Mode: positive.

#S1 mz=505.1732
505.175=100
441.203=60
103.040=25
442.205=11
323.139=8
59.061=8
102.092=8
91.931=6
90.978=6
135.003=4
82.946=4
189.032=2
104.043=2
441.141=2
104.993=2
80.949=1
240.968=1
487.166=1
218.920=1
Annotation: By mass alone: 103.040 C4H7O3+, 59.061 C2H7N2+. RT 106 s.

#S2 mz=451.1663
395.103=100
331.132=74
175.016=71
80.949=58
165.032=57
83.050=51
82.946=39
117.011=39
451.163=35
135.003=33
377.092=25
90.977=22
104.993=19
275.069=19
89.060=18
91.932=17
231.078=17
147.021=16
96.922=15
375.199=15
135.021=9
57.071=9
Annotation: Neutral losses: C4H8 to 395.103. By mass alone: 89.060 C4H9O2+, 57.071 C4H9+. RT 105 s.

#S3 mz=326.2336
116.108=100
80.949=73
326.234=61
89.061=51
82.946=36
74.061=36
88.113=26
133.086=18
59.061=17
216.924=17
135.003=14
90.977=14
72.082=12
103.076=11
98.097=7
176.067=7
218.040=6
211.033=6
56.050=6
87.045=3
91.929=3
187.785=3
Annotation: Tentatively Bisoprolol, CC(C)NCC(O)COc1ccc(COCCOC(C)C)cc1 or a related isomer (C18H31NO4, [M+H]+). RT 105 s.
Structure candidates for C18H31NO4 [M+H]+, most likely first: Bisoprolol, CC(C)NCC(O)COc1ccc(COCCOC(C)C)cc1 (42%); CC(C)NCC(O)COc1ccc(COC(C)OC(C)C)cc1 (4%); none of these (54%)
Peak formulas, by exact mass: m/z 56.050 C3H6N+; m/z 72.082 C4H10N+; m/z 74.061 C3H8NO+; m/z 88.113 C5H14N+; m/z 98.097 C6H12N+; m/z 103.076 C5H11O2+; m/z 116.108 C6H14NO+; m/z 326.234 C18H32NO4+ precursor

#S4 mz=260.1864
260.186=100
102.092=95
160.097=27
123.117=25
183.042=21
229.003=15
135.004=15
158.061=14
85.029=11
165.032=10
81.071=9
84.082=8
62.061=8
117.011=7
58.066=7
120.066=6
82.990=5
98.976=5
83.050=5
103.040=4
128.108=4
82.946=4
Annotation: Tentative composition C13H26NO4+. RT 107 s.
Peak formulas, by exact mass: m/z 58.066 C3H8N+; m/z 62.061 C2H8NO+ (C11H18O3 lost); m/z 81.071 C6H9+ (C7H17NO4 lost); m/z 83.050 C5H7O+ (C8H19NO3 lost); m/z 84.082 C5H10N+ (C8H16O4 lost); m/z 85.029 C4H5O2+ (C9H21NO2 lost); m/z 102.092 C5H12NO+ (C8H14O3 lost); m/z 103.040 C4H7O3+ (C9H19NO lost); m/z 120.066 C4H10NO3+ (C9H16O lost); m/z 123.117 C9H15+ (C4H11NO4 lost); m/z 128.108 C7H14NO+ (C6H12O3 lost); m/z 160.097 C7H14NO3+ (C6H12O lost); m/z 260.186 C13H26NO4+ precursor

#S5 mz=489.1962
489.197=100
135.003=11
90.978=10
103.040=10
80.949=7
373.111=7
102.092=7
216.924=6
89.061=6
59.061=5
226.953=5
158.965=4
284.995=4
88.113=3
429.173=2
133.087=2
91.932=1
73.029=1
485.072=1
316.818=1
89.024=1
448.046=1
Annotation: The ion is C20H34NaO12+. This ion alone may not settle the call. RT 108 s.

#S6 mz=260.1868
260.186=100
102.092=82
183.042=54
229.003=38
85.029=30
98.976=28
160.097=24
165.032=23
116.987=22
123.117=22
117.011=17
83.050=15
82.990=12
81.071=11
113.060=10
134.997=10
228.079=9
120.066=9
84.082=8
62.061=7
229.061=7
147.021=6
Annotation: Tentative composition C13H26NO4+. RT 117 s.

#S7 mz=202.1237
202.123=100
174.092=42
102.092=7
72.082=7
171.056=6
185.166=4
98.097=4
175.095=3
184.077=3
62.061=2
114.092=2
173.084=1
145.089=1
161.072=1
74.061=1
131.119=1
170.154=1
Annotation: Tentative composition C13H16NO+. RT 112 s.
Structure candidates for C13H15NO [M+H]+, most likely first: 6-ethoxy-2,4-dimethylquinoline, CCOc1ccc2nc(C)cc(C)c2c1 (37%); none of these (63%)
Peak formulas, by exact mass: m/z 62.061 C2H8NO+ (C11H8 lost); m/z 72.082 C4H10N+ (C9H6O lost); m/z 98.097 C6H12N+ (C7H4O lost); m/z 102.092 C5H12NO+ (C8H4 lost); m/z 114.092 C6H12NO+ (C7H4 lost); m/z 174.092 C11H12NO+ (C2H4 lost); m/z 202.123 C13H16NO+ precursor

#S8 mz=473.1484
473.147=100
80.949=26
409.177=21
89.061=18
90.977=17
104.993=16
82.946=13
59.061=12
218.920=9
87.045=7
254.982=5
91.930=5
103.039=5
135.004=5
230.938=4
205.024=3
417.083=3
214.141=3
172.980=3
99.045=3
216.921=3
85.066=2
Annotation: By mass alone: 103.039 C4H7O3+, 89.061 C4H9O2+, 87.045 C4H7O2+, 59.061 C2H7N2+. RT 105 s.

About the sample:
Sample origin: Homo sapiens
Mass spectrometer: Q-Exactive
Preparation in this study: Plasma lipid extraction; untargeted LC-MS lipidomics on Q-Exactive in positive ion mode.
Clinical group: normal control
Method: positive mode LC-MS, Q-Exactive
Material: plasma
Dataset: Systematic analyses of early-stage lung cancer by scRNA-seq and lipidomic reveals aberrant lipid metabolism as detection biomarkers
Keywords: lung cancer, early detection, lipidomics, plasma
